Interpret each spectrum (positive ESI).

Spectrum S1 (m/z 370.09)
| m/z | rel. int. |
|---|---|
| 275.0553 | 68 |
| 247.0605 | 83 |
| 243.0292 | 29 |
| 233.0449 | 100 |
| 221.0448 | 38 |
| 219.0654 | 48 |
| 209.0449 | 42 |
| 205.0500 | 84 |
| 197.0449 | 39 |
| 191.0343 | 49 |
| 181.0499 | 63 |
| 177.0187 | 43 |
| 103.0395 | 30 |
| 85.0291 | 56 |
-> Small ions: 103.0395 C4H7O3+, 85.0291 C4H5O2+. Retention 1.8 min.

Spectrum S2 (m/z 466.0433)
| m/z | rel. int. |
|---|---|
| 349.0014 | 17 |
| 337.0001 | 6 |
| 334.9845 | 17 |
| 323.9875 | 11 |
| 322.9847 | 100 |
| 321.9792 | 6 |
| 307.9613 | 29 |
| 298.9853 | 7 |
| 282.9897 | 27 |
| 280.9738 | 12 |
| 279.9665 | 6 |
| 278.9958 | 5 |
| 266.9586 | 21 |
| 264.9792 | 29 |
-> Likely inorganic or metal-containing ion. Confidence 0.80. Retention 1.8 min.

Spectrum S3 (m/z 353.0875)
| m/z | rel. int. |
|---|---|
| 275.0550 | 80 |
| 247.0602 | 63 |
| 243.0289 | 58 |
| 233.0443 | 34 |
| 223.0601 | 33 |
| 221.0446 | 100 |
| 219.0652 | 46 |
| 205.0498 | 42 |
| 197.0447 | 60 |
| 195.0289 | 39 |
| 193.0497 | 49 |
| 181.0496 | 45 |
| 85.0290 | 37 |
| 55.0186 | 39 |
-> Small ions: 85.0290 C4H5O2+. Retention 1.8 min.

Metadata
Sample origin: Euphorbiaceae
Acquired on: Q-Exactive Plus
Preparation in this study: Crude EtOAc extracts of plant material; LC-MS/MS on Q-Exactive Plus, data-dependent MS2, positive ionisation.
Extract: ethyl acetate
Material: plant crude extract
Setting: New Caledonia
Method: Q-Exactive Plus, ddMS2, positive mode
Study: New Caledonian Euphorbiaceae part2
Repository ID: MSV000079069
